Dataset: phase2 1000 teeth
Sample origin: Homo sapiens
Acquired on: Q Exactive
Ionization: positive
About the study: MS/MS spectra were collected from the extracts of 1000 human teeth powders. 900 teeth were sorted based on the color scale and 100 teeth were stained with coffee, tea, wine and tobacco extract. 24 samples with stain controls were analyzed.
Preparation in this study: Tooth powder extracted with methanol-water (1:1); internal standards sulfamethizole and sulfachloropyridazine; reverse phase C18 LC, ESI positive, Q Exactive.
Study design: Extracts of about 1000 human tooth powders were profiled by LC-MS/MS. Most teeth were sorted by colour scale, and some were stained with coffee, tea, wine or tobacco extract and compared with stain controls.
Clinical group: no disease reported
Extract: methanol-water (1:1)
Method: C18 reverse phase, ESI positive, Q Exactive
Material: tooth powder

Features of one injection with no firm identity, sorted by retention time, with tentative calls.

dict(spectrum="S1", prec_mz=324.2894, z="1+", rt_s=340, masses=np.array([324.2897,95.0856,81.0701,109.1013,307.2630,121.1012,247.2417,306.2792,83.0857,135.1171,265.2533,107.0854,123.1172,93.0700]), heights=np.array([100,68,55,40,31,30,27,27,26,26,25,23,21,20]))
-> Ion C20H38NO2+, likely [M+H]+ of C20H37NO2; structure open. Estimated probability 0.94.
Assigned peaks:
  m/z 81.0701 C6H9+
  m/z 83.0857 C6H11+
  m/z 93.0700 C7H9+
  m/z 95.0856 C7H11+
  m/z 107.0854 C8H11+
  m/z 109.1013 C8H13+
  m/z 121.1012 C9H13+
  m/z 123.1172 C9H15+
  m/z 135.1171 C10H15+
  m/z 247.2417 C18H31+ loss of C2H7NO2
  m/z 265.2533 C18H33O+ loss of C2H5NO
  m/z 306.2792 C20H36NO+ loss of H2O
  m/z 307.2630 C20H35O2+ loss of NH3
  m/z 324.2897 C20H38NO2+ precursor

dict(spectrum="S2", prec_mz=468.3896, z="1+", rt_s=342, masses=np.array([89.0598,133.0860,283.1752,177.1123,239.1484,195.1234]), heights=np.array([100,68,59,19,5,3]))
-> Ion C24H54NO7+, likely [M+NH4]+ of C24H50O7; structure open. Likely class: Organooxygen compounds. Estimated probability 0.84.
Chance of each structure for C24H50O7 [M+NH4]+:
  Hexaethylene glycol monododecyl ether, CCCCCCCCCCCCOCCOCCOCCOCCOCCOCCO: 0.38
  CCCCCCCCCCC(C)OCCOCCOCCOCCOCCOCCO (in silico): 0.05
  not listed: 0.57
Assigned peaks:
  m/z 239.1484 C10H23O6+
  m/z 283.1752 C12H27O7+

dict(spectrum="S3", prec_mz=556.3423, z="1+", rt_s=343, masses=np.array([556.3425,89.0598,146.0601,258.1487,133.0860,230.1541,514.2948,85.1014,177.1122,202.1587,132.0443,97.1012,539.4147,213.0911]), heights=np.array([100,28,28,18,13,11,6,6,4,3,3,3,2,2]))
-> Precursor loses C3H6 to 514.2948. Small ions: 133.0860 C6H13O3+, 97.1012 C7H13+, 89.0598 C4H9O2+, 85.1014 C6H13+.

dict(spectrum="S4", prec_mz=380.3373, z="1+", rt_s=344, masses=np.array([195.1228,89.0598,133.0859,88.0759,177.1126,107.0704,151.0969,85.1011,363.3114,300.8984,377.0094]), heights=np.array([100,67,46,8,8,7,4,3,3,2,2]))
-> Tentatively 3,6,9,12-Tetraoxatetracosan-1-ol, CCCCCCCCCCCCOCCOCCOCCOCCO or a related isomer (C20H42O5, [M+NH4]+). Likely class: Organooxygen compounds. Estimated probability 0.69.
Chance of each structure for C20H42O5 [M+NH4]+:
  3,6,9,12-Tetraoxatetracosan-1-ol, CCCCCCCCCCCCOCCOCCOCCOCCO: 0.69
  2-[2-[2-(2-dodecan-2-yloxyethoxy)ethoxy]ethoxy]ethanol, CCCCCCCCCCC(C)OCCOCCOCCOCCO: 0.09
  2-[2-[2-(2-dodecan-3-yloxyethoxy)ethoxy]ethoxy]ethanol, CCCCCCCCCC(CC)OCCOCCOCCOCCO: 0.06
  not listed: 0.16
Assigned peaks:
  m/z 107.0704 C4H11O3+
  m/z 151.0969 C6H15O4+
  m/z 195.1228 C8H19O5+

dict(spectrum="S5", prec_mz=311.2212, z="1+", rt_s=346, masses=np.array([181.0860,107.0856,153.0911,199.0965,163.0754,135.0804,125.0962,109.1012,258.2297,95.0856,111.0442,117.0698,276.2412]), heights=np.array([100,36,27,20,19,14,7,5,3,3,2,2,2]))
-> Ion C18H31O4+, likely [M+H]+ of C18H30O4; structure open. Estimated probability 0.86.
Chance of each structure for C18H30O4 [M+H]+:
  CC(C)COC(=O)C1=C(C(=O)OCC(C)C)C(C)CCC1C: 0.09
  CC(C(=O)OCC(C)C)=C(C(=O)OCC(C)C)C1CCCC1: 0.07
  dibutyl 3,6-dimethylcyclohexene-1,2-dicarboxylate, CCCCOC(=O)C1=C(C(=O)OCCCC)C(C)CCC1C: 0.06
  CC1=CCC(C(=O)OCC(C)C)C(C(=O)OCC(C)C)C1C: 0.05
  CC1=CC(C)C(C(=O)OCC(C)C)C(C(=O)OCC(C)C)C1: 0.04
  not listed: 0.69
Assigned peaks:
  m/z 107.0856 C8H11+
  m/z 109.1012 C8H13+
  m/z 125.0962 C8H13O+
  m/z 135.0804 C9H11O+
  m/z 153.0911 C9H13O2+
  m/z 163.0754 C10H11O2+
  m/z 181.0860 C10H13O3+
  m/z 199.0965 C10H15O4+

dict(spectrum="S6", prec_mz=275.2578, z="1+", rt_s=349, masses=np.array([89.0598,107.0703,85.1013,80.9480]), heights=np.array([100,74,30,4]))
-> Likely 2-(2-dodecoxyethoxy)ethanol, CCCCCCCCCCCCOCCOCCO or a close isomer (C16H34O3, [M+H]+). Likely class: Organooxygen compounds. Estimated probability 0.76.
Chance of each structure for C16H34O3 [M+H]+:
  2-(2-dodecoxyethoxy)ethanol, CCCCCCCCCCCCOCCOCCO: 0.76
  not listed: 0.24
Assigned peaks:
  m/z 85.1013 C6H13+
  m/z 107.0703 C4H11O3+

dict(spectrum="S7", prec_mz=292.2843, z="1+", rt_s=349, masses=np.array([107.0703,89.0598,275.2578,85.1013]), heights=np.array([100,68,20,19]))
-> Tentatively 2-(2-dodecoxyethoxy)ethanol, CCCCCCCCCCCCOCCOCCO or a related isomer (C16H34O3, [M+NH4]+). Likely class: Organooxygen compounds. Estimated probability 0.54.
Chance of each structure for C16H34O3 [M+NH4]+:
  2-(2-dodecoxyethoxy)ethanol, CCCCCCCCCCCCOCCOCCO: 0.54
  2-[2-(10-methylundecoxy)ethoxy]ethanol, CC(C)CCCCCCCCCOCCOCCO: 0.04
  2-[2-(9-methylundecoxy)ethoxy]ethanol, CCC(C)CCCCCCCCOCCOCCO: 0.03
  not listed: 0.39
Assigned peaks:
  m/z 85.1013 C6H13+
  m/z 107.0703 C4H11O3+
  m/z 275.2578 C16H35O3+ loss of NH3

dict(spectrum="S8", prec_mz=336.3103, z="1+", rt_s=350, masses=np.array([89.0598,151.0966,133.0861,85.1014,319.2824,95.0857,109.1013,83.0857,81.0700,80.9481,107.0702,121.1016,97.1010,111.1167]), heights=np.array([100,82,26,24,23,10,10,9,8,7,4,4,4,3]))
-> Likely Triethylene Glycol Monododecyl Ether, CCCCCCCCCCCCOCCOCCOCCO or a close isomer (C18H38O4, [M+NH4]+). Likely class: Organooxygen compounds. Estimated probability 0.71.
Chance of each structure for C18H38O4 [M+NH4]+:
  Triethylene Glycol Monododecyl Ether, CCCCCCCCCCCCOCCOCCOCCO: 0.71
  2-[2-[2-(10-methylundecoxy)ethoxy]ethoxy]ethanol, CC(C)CCCCCCCCCOCCOCCOCCO: 0.06
  2-[2-[2-(3-methylundecoxy)ethoxy]ethoxy]ethanol, CCCCCCCCC(C)CCOCCOCCOCCO: 0.05
  2-[2-[2-(9-methylundecoxy)ethoxy]ethoxy]ethanol, CCC(C)CCCCCCCCOCCOCCOCCO: 0.04
  2-[2-[2-(5-methylundecoxy)ethoxy]ethoxy]ethanol, CCCCCCC(C)CCCCOCCOCCOCCO: 0.03
  not listed: 0.11
Assigned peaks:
  m/z 81.0700 C6H9+
  m/z 83.0857 C6H11+
  m/z 85.1014 C6H13+
  m/z 95.0857 C7H11+
  m/z 109.1013 C8H13+
  m/z 151.0966 C6H15O4+

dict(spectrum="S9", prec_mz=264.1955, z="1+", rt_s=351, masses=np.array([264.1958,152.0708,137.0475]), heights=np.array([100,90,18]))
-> Ion C16H26NO2+, likely [M+H]+ of C16H25NO2; structure open. Estimated probability 0.80.
Chance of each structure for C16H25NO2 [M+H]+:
  2-ethylhexyl 4-(methylamino)benzoate, CCCCC(CC)COC(=O)c1ccc(NC)cc1: 0.14
  4-methoxy-N-(2,4,4-trimethylpentan-2-yl)benzamide, COc1ccc(C(=O)NC(C)(C)CC(C)(C)C)cc1: 0.06
  not listed: 0.80
Assigned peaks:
  m/z 137.0475 C7H7NO2+•
  m/z 152.0708 C8H10NO2+
  m/z 264.1958 C16H26NO2+ precursor

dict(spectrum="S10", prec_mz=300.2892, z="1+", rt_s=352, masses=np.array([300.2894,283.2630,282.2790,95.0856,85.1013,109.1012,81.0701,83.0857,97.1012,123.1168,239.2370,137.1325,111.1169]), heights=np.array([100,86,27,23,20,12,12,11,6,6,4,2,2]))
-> Likely Palmitoylethanolamide, CCCCCCCCCCCCCCCC(=O)NCCO or a close isomer (C18H37NO2, [M+H]+). Likely class: Organonitrogen compounds. Estimated probability 0.76.
Chance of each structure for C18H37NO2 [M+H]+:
  Palmitoylethanolamide, CCCCCCCCCCCCCCCC(=O)NCCO: 0.76
  2-aminoethyl hexadecanoate, CCCCCCCCCCCCCCCC(=O)OCCN: 0.04
  not listed: 0.20
Assigned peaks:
  m/z 81.0701 C6H9+
  m/z 83.0857 C6H11+
  m/z 85.1013 C6H13+
  m/z 95.0856 C7H11+
  m/z 97.1012 C7H13+
  m/z 109.1012 C8H13+
  m/z 123.1168 C9H15+
  m/z 239.2370 C16H31O+ loss of C2H7NO
  m/z 282.2790 C18H36NO+ loss of H2O
  m/z 283.2630 C18H35O2+ loss of NH3
  m/z 300.2894 C18H38NO2+ precursor

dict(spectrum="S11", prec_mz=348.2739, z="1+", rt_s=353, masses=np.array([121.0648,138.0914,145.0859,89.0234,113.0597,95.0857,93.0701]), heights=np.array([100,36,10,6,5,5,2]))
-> Tentative composition C18H38NO5+. A better scan would help confirm this. Estimated probability 0.82.
Assigned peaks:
  m/z 89.0234 C3H5O3+
  m/z 95.0857 C7H11+
  m/z 113.0597 C6H9O2+
  m/z 121.0648 C8H9O+
  m/z 138.0914 C8H12NO+
  m/z 145.0859 C7H13O3+

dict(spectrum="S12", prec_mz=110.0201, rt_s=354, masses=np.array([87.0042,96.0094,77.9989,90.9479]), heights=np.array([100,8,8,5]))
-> Probably not a sample metabolite as such: magnesium adduct ion, MgC2H4N3O+. A better scan would help confirm this. Estimated probability 0.90.

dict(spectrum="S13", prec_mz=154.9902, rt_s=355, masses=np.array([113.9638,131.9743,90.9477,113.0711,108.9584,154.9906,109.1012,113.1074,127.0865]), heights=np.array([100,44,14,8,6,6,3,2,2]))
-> Reads as inorganic or metal-containing ion. Estimated probability 0.80.

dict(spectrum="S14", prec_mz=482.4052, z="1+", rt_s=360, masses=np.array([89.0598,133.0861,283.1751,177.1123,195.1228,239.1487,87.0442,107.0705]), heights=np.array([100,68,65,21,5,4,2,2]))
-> Ion C25H56NO7+, likely [M+NH4]+ of C25H52O7; structure open. Likely class: Organooxygen compounds. Estimated probability 0.89.
Chance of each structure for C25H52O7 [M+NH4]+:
  CCCCCCCCCCCCCOCCOCCOCCOCCOCCOCCO: 0.27
  CCCCCCCCCCCC(C)OCCOCCOCCOCCOCCOCCO (in silico): 0.08
  not listed: 0.65
Assigned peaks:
  m/z 195.1228 C8H19O5+
  m/z 283.1751 C12H27O7+

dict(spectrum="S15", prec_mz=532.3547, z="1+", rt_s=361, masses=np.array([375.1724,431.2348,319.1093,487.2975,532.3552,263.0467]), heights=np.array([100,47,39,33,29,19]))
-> Ranked ion formulas (unconfirmed): C31H51NO4P+ 0.37. Precursor loses C2H7N to 487.2975.

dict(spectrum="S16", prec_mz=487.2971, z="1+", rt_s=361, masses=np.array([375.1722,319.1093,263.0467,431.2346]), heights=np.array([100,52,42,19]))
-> Tentatively CC(C)(C)c1cc2c(c(C(C)(C)C)c1)OP(=O)(O)Oc1c(cc(C(C)(C)C)cc1C(C)(C)C)C2 (C29H43O4P, [M+H]+). Likely class: Organic phosphoric acids and derivatives. Estimated probability 0.54.
Chance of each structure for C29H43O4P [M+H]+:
  CC(C)(C)c1cc2c(c(C(C)(C)C)c1)OP(=O)(O)Oc1c(cc(C(C)(C)C)cc1C(C)(C)C)C2: 0.54
  CC(C)(C)c1ccc2c(C(C)(C)C)c1Cc1c(C(C)(C)C)ccc(c1C(C)(C)C)OP(=O)(O)O2: 0.04
  COP1(=O)Oc2c(cc(C(C)(C)C)cc2C(C)(C)C)-c2cc(C(C)(C)C)cc(C(C)(C)C)c2O1: 0.04
  CC(C)(C)c1cc2c(c(C(C)(C)C)c1)Cc1c(cc(C(C)(C)C)cc1C(C)(C)C)OP(=O)(O)O2: 0.04
  not listed: 0.34
Assigned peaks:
  m/z 263.0467 C13H12O4P+
  m/z 319.1093 C17H20O4P+
  m/z 375.1722 C21H28O4P+
  m/z 431.2346 C25H36O4P+ loss of C4H8

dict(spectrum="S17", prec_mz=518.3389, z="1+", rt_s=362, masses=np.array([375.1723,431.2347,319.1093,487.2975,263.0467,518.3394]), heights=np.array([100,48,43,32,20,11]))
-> Ranked ion formulas (unconfirmed): C30H49NO4P+ 0.39. Precursor loses CH5N to 487.2975.

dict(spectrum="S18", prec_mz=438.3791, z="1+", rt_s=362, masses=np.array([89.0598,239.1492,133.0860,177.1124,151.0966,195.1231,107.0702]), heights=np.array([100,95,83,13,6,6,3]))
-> Ion C23H52NO6+, likely [M+NH4]+ of C23H48O6; structure open. Likely class: Organooxygen compounds. Estimated probability 0.89.
Chance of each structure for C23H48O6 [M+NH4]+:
  2-[2-[2-[2-(2-tridecoxyethoxy)ethoxy]ethoxy]ethoxy]ethanol, CCCCCCCCCCCCCOCCOCCOCCOCCOCCO: 0.20
  CCCCCCCCCCCC(C)OCCOCCOCCOCCOCCO (in silico): 0.11
  not listed: 0.69
Assigned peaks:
  m/z 151.0966 C6H15O4+
  m/z 195.1231 C8H19O5+
  m/z 239.1492 C10H23O6+

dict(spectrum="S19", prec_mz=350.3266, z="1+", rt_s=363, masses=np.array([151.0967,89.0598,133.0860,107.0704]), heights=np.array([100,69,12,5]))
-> Tentatively 2-[2-(2-tridecoxyethoxy)ethoxy]ethanol, CCCCCCCCCCCCCOCCOCCOCCO or a related isomer (C19H40O4, [M+NH4]+). Likely class: Organooxygen compounds. Estimated probability 0.50.
Chance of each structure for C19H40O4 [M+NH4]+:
  2-[2-(2-tridecoxyethoxy)ethoxy]ethanol, CCCCCCCCCCCCCOCCOCCOCCO: 0.50
  2-[2-(2-tridecan-2-yloxyethoxy)ethoxy]ethanol, CCCCCCCCCCCC(C)OCCOCCOCCO: 0.09
  not listed: 0.41
Assigned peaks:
  m/z 107.0704 C4H11O3+
  m/z 151.0967 C6H15O4+

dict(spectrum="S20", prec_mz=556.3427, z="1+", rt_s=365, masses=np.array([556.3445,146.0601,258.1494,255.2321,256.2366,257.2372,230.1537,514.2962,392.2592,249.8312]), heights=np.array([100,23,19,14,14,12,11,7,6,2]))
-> Ranked ion formulas (unconfirmed): C36H46NO4+ 0.42. Precursor loses C3H6 to 514.2962.

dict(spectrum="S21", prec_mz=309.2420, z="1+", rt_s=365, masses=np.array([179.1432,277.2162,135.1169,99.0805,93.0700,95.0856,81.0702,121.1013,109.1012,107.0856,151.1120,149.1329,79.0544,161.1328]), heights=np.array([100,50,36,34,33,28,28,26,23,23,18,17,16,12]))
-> A weak lead: FA 18:3;O methyl ester, C19H32O3, [M+H]+. Estimated probability 0.63.
Assigned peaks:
  m/z 79.0544 C6H7+
  m/z 81.0702 C6H9+
  m/z 93.0700 C7H9+
  m/z 95.0856 C7H11+
  m/z 99.0805 C6H11O+
  m/z 107.0856 C8H11+
  m/z 109.1012 C8H13+
  m/z 121.1013 C9H13+
  m/z 135.1169 C10H15+
  m/z 149.1329 C11H17+
  m/z 151.1120 C10H15O+
  m/z 161.1328 C12H17+
  m/z 179.1432 C12H19O+
  m/z 277.2162 C18H29O2+ loss of CH4O

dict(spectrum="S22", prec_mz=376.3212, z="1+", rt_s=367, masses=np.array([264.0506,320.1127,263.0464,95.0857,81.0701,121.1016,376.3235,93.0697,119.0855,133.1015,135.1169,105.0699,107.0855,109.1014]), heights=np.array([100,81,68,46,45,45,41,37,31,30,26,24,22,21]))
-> Composition C24H42NO2+; not identified further. Estimated probability 1.00.
Assigned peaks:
  m/z 81.0701 C6H9+
  m/z 93.0697 C7H9+
  m/z 95.0857 C7H11+
  m/z 105.0699 C8H9+
  m/z 107.0855 C8H11+
  m/z 109.1014 C8H13+
  m/z 119.0855 C9H11+
  m/z 121.1016 C9H13+
  m/z 133.1015 C10H13+
  m/z 135.1169 C10H15+
  m/z 376.3235 C24H42NO2+ precursor

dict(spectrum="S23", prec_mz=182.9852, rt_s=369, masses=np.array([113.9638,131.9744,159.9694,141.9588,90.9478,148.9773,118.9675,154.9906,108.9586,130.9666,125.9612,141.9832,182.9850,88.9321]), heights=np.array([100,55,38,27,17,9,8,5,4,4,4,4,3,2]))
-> Reads as inorganic or metal-containing ion. Estimated probability 0.80.

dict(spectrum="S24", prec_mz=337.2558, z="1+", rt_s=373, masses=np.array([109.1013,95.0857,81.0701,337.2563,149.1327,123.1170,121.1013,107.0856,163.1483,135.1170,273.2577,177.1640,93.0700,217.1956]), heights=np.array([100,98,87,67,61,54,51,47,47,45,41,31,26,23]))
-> Ranked ion formulas (unconfirmed): C21H37OS+ 0.90. If C21H37OS+: assigned ions: 273.2577 C20H33+, 217.1956 C16H25+, 177.1640 C13H21+, 163.1483 C12H19+, 149.1327 C11H17+, 135.1170 C10H15+, 123.1170 C9H15+, 121.1013 C9H13+, 109.1013 C8H13+, 107.0856 C8H11+, 95.0857 C7H11+, 93.0700 C7H9+, 81.0701 C6H9+.

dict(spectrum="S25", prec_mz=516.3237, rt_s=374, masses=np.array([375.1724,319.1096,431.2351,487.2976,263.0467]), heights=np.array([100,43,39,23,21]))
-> Ranked ion formulas (unconfirmed): C30H47NO4P+ 0.33.

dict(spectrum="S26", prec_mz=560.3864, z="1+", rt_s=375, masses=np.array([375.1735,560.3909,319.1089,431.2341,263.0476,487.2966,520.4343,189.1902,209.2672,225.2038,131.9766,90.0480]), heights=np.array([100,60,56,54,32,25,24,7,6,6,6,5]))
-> Ranked ion formulas (unconfirmed): C33H55NO4P+ 0.30.

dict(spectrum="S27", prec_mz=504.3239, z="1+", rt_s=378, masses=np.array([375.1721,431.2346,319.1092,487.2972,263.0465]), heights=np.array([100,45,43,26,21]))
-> Tentatively CC(C)(C)c1cc2c(c(C(C)(C)C)c1)OP(=O)(O)Oc1c(cc(C(C)(C)C)cc1C(C)(C)C)C2 (C29H43O4P, [M+NH4]+). Estimated probability 0.63.
Chance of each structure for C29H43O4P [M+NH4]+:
  CC(C)(C)c1cc2c(c(C(C)(C)C)c1)OP(=O)(O)Oc1c(cc(C(C)(C)C)cc1C(C)(C)C)C2: 0.63
  not listed: 0.37
Assigned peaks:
  m/z 263.0465 C13H12O4P+
  m/z 319.1092 C17H20O4P+
  m/z 375.1721 C21H28O4P+
  m/z 431.2346 C25H36O4P+ loss of C4H11N
  m/z 487.2972 C29H44O4P+ loss of NH3

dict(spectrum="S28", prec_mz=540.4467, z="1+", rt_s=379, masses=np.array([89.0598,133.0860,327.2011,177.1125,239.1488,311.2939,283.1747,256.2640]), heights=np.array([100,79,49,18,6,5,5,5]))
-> Tentatively CCCCCCCCCCCCCCOCCOCCOCCOCCOCCOCCOCCO or a related isomer (C28H58O8, [M+NH4]+). Likely class: Organooxygen compounds. Estimated probability 0.61.
Chance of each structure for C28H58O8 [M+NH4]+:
  CCCCCCCCCCCCCCOCCOCCOCCOCCOCCOCCOCCO: 0.61
  not listed: 0.39
Assigned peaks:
  m/z 239.1488 C10H23O6+
  m/z 256.2640 C16H34NO+
  m/z 283.1747 C12H27O7+
  m/z 327.2011 C14H31O8+

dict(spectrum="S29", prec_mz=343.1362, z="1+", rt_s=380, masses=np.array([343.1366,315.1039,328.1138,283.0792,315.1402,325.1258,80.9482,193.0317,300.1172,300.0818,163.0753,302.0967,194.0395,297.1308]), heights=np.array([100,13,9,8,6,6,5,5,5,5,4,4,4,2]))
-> Ranked ion formulas (unconfirmed): C14H24NaO8+ 0.66. The first would be C14H24O8 as [M+Na]+. If C14H24NaO8+: assigned ions: 325.1258 C14H22NaO7+, 315.1402 C13H24NaO7+, 315.1039 C12H20NaO8+, 297.1308 C13H22NaO6+, 283.0792 C11H16NaO7+, 193.0317 C4H10NaO7+, 163.0753 C10H11O2+. Precursor loses H2O to 325.1258, CH2O2 to 297.1308.
